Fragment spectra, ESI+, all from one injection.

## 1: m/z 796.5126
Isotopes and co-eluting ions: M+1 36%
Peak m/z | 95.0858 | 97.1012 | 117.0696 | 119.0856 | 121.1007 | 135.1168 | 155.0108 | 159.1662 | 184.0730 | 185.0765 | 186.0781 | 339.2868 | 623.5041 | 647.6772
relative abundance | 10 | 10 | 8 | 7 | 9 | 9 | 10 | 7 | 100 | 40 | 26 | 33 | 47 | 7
ion | C7H11+ | C7H13+ | C9H9+ | C9H11+ | C9H13+ | C10H15+ | C3H8O5P+ | - | C5H15NO4P+ | - | - | - | C41H67O4+ (loss of C2H8NO6P) | -
Call: Ion C43H75NO10P+, likely [M+H]+ of C43H74NO10P; structure open. Likely class: Glycerophospholipids. Retention 8.2 min. CE 30.

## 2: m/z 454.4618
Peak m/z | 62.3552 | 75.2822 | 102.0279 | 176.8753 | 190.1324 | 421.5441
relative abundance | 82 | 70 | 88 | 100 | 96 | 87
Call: Tentative composition C29H60NO2+. This scan alone may not settle the call. Some main peaks are unassigned, so the spectrum may be mixed. Retention 8.1 min. CE 30.

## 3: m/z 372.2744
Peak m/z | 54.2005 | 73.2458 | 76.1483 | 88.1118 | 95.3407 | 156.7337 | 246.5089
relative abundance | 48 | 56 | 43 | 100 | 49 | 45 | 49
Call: Tentative composition C20H38NO5+. This scan alone may not settle the call. Some main peaks are unassigned, so the spectrum may be mixed. The spectrum may be mixed. Retention 7.9 min. CE 30.

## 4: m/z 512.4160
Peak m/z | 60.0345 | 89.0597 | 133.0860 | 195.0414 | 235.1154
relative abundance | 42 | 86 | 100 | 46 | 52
ion | - | C4H9O2+ | C6H13O3+ | - | -
Call: Ion C26H58NO8+, likely [M+NH4]+ of C26H54O8; structure open. Retention 7.9 min. CE 30.
Structure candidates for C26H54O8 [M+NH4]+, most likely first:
Dodecylheptaglycol, CCCCCCCCCCCCOCCOCCOCCOCCOCCOCCOCCO 29%
CCCCCCOCCOCCOCCOCCOCCOCCOCCOCCCCCC 8%
CCCCCCCOCCOCCOCCOCCOCCOCCOCCOCCCCC 7%
other 56%

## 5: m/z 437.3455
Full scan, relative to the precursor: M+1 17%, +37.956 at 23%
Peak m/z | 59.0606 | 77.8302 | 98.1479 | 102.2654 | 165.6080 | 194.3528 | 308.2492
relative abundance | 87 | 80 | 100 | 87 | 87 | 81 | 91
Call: The ion is C26H46NO4+. The selected precursor is its M+1 isotope peak. Retention 8.3 min. CE 30.

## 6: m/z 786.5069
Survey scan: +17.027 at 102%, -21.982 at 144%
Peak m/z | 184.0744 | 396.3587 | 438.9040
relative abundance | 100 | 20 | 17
ion | C12H10NO+ | - | -
Call: The ion is C45H73NO8P+. Likely class: Glycerophospholipids. This scan alone may not settle the call. Retention 8.0 min. CE 30.

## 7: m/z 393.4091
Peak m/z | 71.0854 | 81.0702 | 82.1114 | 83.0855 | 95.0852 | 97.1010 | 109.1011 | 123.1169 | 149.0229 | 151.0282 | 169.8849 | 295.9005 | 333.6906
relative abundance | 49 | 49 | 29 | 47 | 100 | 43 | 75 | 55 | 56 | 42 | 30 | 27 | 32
ion | C5H11+ | C6H9+ | - | C6H11+ | C7H11+ | C7H13+ | C8H13+ | C9H15+ | - | - | - | - | -
Call: Tentative composition C27H53O+. This scan alone may not settle the call. The spectrum may be mixed. Retention 8.2 min. CE 30.

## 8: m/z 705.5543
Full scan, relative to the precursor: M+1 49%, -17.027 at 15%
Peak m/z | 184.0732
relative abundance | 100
ion | C5H15NO4P+
Call: Tentative composition C38H78N2O7P+. Retention 8.3 min. CE 30.

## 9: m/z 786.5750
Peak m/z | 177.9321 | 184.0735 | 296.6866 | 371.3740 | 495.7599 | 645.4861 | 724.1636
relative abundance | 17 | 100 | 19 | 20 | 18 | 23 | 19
ion | - | C5H15NO4P+ | - | - | - | C39H68NO4P+• | -
Call: Tentative composition C42H81N3O8P+. Another ion of the same compound would help confirm this. Retention 8.0 min. CE 30.

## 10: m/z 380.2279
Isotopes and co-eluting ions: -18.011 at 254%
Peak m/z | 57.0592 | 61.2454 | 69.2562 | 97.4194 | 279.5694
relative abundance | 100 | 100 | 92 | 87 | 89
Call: Tentative composition C17H34NO8+. Another ion of the same compound would help confirm this. Some main peaks are unassigned, so the spectrum may be mixed. Retention 8.0 min. CE 30.

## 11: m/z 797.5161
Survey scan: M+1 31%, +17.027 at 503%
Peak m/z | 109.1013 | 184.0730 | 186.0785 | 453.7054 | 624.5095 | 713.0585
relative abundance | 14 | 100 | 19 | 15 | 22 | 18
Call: Likely the lipid PS 37:5 (C43H74NO10P, [M+H]+). The selected precursor is its M+1 isotope peak. Retention 8.3 min. CE 30.

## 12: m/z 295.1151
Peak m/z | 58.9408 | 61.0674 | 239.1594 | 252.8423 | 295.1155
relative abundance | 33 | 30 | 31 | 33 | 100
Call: Tentative composition C13H20NaO6+. Another ion of the same compound would help confirm this. Some main peaks are unassigned, so the spectrum may be mixed. The spectrum may be mixed. Retention 8.3 min. CE 30.

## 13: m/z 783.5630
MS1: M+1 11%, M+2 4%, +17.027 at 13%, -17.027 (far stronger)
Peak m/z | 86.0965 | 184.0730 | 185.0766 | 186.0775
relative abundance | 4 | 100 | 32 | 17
ion | C5H12N+ | C5H15NO4P+ | - | -
Call: Tentative composition C43H80N2O8P+. Retention 8.2 min. CE 30.

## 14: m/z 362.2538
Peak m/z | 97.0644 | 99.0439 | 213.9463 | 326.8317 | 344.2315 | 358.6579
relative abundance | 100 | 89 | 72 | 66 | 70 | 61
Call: Tentative composition C18H36NO6+. This scan alone may not settle the call. Some main peaks are unassigned, so the spectrum may be mixed. The spectrum may be mixed. Retention 7.9 min. CE 30.

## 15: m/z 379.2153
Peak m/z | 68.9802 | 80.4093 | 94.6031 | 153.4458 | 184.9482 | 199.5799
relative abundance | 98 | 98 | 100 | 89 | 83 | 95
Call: Tentative composition C17H32NO8+. The selected precursor is its M+1 isotope peak. Retention 8.0 min. CE 30.

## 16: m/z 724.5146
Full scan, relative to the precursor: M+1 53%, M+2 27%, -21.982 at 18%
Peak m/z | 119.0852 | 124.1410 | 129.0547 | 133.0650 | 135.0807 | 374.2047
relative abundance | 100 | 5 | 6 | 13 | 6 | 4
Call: By mass alone: 129.0547 C6H9O3+, 119.0852 C9H11+. Formula: undetermined. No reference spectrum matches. Retention 7.9 min. CE 30.

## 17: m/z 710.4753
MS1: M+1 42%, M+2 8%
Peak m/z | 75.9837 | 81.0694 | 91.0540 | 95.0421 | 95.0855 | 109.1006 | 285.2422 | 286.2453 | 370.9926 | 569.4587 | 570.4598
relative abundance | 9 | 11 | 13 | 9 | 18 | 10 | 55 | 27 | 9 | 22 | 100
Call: The ion is C39H69NO8P+. Retention 7.9 min. CE 30.

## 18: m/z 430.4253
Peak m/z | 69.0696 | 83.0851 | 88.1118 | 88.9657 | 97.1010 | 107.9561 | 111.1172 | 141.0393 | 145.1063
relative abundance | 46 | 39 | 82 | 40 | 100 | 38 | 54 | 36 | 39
ion | C5H9+ | C6H11+ | C5H14N+ | - | C7H13+ | - | C8H15+ | - | -
Call: Tentative composition C26H56NO3+. The spectrum may be mixed. Retention 8.3 min. CE 30.

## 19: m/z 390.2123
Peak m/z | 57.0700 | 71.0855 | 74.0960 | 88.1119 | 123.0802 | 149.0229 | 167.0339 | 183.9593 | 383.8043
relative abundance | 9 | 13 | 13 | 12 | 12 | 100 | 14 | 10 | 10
ion | C4H9+ | C5H11+ | - | - | C8H11O+ | C8H5O3+ | C8H7O4+ | - | -
Call: Tentative composition C18H32NO8+. This spectrum alone may not be enough to confirm it. The spectrum may be mixed. Retention 8.3 min. CE 30.

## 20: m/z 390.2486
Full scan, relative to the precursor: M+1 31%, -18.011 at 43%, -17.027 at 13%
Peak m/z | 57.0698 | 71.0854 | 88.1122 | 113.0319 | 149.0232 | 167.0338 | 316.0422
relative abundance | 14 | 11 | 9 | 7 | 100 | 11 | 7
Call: By mass alone: 88.1122 C5H14N+, 71.0854 C5H11+, 57.0698 C4H9+. Formula: undetermined. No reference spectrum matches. Retention 8.2 min. CE 30.

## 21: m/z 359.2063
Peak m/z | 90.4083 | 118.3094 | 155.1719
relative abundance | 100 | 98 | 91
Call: Tentative composition C18H31O7+. Another ion of the same compound would help confirm this. Some main peaks are unassigned, so the spectrum may be mixed. Retention 8.0 min. CE 30.

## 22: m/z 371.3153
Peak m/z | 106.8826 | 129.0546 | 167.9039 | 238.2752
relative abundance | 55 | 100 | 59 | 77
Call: Tentative composition C22H43O4+. Some main peaks are unassigned, so the spectrum may be mixed. Retention 8.0 min. CE 30.

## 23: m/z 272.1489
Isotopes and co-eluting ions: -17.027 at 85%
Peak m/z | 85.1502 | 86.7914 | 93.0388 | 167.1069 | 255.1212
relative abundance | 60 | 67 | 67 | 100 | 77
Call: The ion is C13H22NO5+. This scan alone may not settle the call. Some main peaks are unassigned, so the spectrum may be mixed. Retention 8.1 min. CE 30.

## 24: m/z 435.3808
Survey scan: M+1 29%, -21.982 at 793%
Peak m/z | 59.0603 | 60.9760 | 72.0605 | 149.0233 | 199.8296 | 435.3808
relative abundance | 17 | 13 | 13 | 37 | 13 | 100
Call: Tentative composition C26H52NaO3+. Another ion of the same compound would help confirm this. Retention 8.2 min. CE 30.

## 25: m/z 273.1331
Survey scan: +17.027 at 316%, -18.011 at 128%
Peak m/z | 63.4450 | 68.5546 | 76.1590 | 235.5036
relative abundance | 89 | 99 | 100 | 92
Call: Tentative composition C13H21O6+. Another ion of the same compound would help confirm this. Some main peaks are unassigned, so the spectrum may be mixed. Retention 8.1 min. CE 30.

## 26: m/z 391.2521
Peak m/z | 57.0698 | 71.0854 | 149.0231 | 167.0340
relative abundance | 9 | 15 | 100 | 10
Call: By mass alone: 71.0854 C5H11+, 57.0698 C4H9+. Formula: undetermined. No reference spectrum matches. Retention 8.1 min. CE 30.

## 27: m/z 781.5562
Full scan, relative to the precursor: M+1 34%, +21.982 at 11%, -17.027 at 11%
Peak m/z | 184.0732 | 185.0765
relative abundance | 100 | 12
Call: [M+H]+ of PC 36:5, C44H78NO8P. The selected precursor is its M+1 isotope peak. Retention 8.2 min. CE 30.

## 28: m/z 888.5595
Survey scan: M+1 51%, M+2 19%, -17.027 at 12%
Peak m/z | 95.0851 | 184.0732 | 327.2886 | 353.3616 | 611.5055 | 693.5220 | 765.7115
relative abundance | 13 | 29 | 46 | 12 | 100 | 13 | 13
ion | C7H11+ | C5H15NO4P+ | C20H39O3+ | - | C43H65NO+• | C41H74O6P+ (loss of C5H9NO7) | -
Call: Tentative composition C46H83NO13P+. Retention 8.2 min. CE 30.

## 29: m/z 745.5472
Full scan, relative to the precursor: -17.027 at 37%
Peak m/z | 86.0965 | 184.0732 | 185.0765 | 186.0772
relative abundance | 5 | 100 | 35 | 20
ion | C5H12N+ | C5H15NO4P+ | - | -
Call: Tentative composition C40H78N2O8P+. Another ion of the same compound would help confirm this. Retention 8.3 min. CE 30.

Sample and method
MS platform: Thermo Orbitrap ID-X Tribrid
Run type: pooled QC
Method: positive mode lipidomics, C18
This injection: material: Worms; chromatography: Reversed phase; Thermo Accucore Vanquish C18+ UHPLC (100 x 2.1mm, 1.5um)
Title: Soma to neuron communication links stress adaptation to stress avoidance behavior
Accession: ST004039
